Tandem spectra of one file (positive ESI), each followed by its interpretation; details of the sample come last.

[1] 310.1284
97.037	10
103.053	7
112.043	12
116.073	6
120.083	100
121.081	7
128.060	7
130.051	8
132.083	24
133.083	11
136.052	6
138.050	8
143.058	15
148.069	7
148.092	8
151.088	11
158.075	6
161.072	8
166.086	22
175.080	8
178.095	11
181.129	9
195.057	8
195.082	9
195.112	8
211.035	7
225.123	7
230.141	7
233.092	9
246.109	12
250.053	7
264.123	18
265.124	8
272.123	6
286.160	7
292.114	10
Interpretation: Best ion formula, uncertain: C15H20NO6+. Much of the strong signal is not assigned to this ion. Observed at 0.5 min.

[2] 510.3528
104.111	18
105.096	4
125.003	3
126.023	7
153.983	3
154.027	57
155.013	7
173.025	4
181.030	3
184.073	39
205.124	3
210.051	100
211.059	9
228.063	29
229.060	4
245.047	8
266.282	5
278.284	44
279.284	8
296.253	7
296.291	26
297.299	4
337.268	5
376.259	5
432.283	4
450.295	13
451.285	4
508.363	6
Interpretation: Likely formula C25H52NO7P ([M+H]+, ion C25H53NO7P+). Confidence 0.83. Observed at 6.2 min.

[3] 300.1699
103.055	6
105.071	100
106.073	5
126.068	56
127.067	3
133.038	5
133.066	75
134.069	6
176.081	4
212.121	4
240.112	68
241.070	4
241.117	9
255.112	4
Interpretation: Best ion formula, uncertain: C17H22N3O2+. Confidence 0.70. Observed at 4.0 min.

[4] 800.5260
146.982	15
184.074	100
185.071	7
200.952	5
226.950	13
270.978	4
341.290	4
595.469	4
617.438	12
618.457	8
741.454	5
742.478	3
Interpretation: Best ion formula, uncertain: C46H75NO8P+. A better scan would help confirm this. Confidence 0.71. Observed at 8.7 min.

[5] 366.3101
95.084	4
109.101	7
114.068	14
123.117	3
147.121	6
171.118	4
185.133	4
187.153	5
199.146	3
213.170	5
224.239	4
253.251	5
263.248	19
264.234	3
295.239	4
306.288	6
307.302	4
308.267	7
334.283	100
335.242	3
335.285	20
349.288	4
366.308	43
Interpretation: Best ion formula, uncertain: C21H40N3O2+. Confidence 0.77. Observed at 5.8 min.

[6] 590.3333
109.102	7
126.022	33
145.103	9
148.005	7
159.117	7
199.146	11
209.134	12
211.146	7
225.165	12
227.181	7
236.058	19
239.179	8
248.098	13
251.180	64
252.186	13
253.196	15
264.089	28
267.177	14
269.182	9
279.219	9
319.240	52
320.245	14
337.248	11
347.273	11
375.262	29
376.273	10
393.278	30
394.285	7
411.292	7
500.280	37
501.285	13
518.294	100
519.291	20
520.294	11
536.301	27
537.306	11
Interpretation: Best ion formula, uncertain: C29H52NO9S+. Another ion of the same compound would help confirm this. Confidence 0.83. Observed at 3.7 min.

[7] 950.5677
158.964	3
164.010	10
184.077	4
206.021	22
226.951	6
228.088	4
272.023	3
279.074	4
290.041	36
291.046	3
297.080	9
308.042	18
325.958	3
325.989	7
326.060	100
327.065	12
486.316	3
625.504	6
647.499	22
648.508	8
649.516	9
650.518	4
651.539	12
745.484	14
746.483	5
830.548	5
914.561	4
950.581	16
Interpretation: Likely formula C49H86NO13P ([M+Na]+, ion C49H86NNaO13P+). Likely class: Glycerophospholipids. Confidence 0.89. Observed at 8.7 min.
Candidates for C49H86NO13P [M+Na]+, with the chance of each: CCCCCC=CCC=CCC=CCC=CCCCC(=O)OC(COC(=O)CCCCCCCC=CCCCCCCCC)COP(=O)(O)OCCNCC1(O)OCC(O)C(O)C1O (in silico): 0.16; CCCCCC=CCC=CCC=CCC=CCCCC(=O)OCC(COP(=O)(O)OCCNCC1(O)OCC(O)C(O)C1O)OC(=O)CCCCCCCC=CCCCCCCCC (in silico): 0.03; none of these: 0.81

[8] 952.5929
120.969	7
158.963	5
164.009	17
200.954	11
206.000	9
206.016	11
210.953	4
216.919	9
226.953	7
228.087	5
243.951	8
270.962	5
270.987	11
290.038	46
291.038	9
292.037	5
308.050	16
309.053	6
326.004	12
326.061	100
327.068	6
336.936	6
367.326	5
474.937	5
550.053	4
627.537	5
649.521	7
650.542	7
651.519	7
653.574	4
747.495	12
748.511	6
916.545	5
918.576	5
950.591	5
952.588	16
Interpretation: Tentatively CCCCCC=CCC=CCC=CCC=CCCCCCC(=O)OC(COC(=O)CCCCCCCCCCCCCCC)COP(=O)(O)OCCNCC1(O)OCC(O)C(O)C1O or a related isomer (C49H88NO13P, [M+Na]+). A better scan would help confirm this. Confidence 0.51. Observed at 9.4 min.

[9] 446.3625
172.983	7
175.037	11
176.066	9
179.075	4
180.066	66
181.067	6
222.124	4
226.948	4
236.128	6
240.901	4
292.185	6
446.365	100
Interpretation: Best ion formula, uncertain: C28H48NO3+. Confidence 0.77. Observed at 9.7 min.
Candidates for C28H47NO3 [M+H]+, with the chance of each: CCCCCCCCCCCCCCCCC1(C)CCc2c(N=O)c(O)c(C)c(C)c2O1: 0.07; C=C(CCCCCCCCC)CCCCCCCCc1c(NC(C)=O)ccc(O)c1OC: 0.03; none of these: 0.90

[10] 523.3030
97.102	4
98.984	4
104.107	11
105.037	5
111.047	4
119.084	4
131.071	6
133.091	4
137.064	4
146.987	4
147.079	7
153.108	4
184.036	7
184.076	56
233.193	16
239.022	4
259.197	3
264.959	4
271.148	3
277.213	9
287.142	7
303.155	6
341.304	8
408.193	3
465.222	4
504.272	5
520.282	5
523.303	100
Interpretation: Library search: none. No confident formula. Fragments with one fitting formula: 104.107 C5H14NO+, 97.102 C7H13+. Observed at 7.0 min.

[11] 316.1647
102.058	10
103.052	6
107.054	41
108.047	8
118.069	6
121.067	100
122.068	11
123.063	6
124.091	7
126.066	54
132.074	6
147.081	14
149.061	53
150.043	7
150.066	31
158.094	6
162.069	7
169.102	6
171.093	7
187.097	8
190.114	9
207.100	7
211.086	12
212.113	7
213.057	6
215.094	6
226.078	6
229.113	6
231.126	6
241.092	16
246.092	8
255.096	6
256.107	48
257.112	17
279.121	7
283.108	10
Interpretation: Best ion formula, uncertain: C17H22N3O3+. Observed at 3.3 min.

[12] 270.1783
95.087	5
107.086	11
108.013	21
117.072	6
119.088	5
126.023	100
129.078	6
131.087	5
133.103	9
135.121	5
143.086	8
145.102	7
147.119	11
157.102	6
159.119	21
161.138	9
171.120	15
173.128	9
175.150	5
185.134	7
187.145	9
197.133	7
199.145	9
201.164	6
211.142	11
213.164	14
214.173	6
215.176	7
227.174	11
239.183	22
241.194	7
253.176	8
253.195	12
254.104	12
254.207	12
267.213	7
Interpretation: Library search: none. No confident formula. Neutral losses: HNCO to 227.174. Fragments with one fitting formula: 161.138 C6H17N4O+. Observed at 4.4 min.

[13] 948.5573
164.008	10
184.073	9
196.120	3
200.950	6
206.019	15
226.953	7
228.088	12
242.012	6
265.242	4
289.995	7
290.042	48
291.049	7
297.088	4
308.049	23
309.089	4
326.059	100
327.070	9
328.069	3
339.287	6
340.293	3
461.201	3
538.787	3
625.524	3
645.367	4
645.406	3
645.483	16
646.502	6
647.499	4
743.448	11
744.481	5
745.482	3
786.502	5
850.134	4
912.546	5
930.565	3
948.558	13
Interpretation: Likely formula C49H84NO13P ([M+Na]+, ion C49H84NNaO13P+). Confidence 0.86. Observed at 8.4 min.
Candidates for C49H84NO13P [M+Na]+, with the chance of each: CCC=CCC=CCC=CCC=CCC=CCC=CCCC(=O)OC(COC(=O)CCCCCCCCCCCCCCC)COP(=O)(O)OCCNCC1(O)OCC(O)C(O)C1O: 0.46; CCCCCC=CCC=CCC=CCC=CCCCC(=O)OC(COC(=O)CCCCCCCC=CCC=CCCCCC)COP(=O)(O)OCCNCC1(O)OCC(O)C(O)C1O: 0.07; none of these: 0.47

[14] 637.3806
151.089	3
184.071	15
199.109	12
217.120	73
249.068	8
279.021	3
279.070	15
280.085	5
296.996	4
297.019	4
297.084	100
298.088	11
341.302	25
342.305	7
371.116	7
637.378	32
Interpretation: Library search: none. Formula candidates: C32H53N4O9+ (95% of fragment height). Observed at 6.1 min.

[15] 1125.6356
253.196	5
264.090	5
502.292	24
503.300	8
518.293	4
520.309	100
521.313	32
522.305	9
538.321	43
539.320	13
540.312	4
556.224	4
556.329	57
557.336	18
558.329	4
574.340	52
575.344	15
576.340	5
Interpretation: Best ion formula, uncertain: C52H100N2NaO18P2+. Another ion of the same compound would help confirm this. Much of the strong signal is not assigned to this ion. Observed at 4.4 min.

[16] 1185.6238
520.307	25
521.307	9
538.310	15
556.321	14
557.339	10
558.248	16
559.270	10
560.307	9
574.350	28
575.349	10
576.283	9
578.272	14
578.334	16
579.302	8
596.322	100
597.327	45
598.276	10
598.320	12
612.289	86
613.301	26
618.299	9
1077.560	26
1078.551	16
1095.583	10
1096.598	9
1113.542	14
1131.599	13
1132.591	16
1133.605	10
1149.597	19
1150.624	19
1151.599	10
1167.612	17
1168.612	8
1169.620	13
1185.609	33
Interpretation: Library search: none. No confident formula. Neutral losses: H2O to 1167.612, 3 H2O to 1131.599. Observed at 4.5 min.

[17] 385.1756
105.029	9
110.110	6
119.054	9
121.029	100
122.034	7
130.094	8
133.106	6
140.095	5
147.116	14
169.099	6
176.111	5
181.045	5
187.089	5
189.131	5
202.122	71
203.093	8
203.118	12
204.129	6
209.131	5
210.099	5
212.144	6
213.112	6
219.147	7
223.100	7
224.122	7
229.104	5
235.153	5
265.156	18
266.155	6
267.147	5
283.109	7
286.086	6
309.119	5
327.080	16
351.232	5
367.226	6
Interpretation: Best ion formula, uncertain: C21H25N2O5+. Confidence 0.61. Observed at 3.6 min.

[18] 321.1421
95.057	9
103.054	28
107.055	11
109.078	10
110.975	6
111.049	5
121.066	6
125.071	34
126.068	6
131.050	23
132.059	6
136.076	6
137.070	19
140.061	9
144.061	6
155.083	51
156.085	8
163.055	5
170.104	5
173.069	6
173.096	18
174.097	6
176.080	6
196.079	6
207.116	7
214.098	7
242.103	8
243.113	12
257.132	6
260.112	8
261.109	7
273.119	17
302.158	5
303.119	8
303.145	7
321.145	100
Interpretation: Assigned ions: 125.071 C6H9N2O+, 103.054 C8H7+. Best ion formula, uncertain: C16H21N2O5+. Observed at 0.7 min.

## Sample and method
Source given for the study: animalia
Mass spectrometer: maXis
Preparation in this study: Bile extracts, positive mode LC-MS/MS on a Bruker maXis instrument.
Material: bile
Method: positive mode LC-MS/MS, maXis
Title: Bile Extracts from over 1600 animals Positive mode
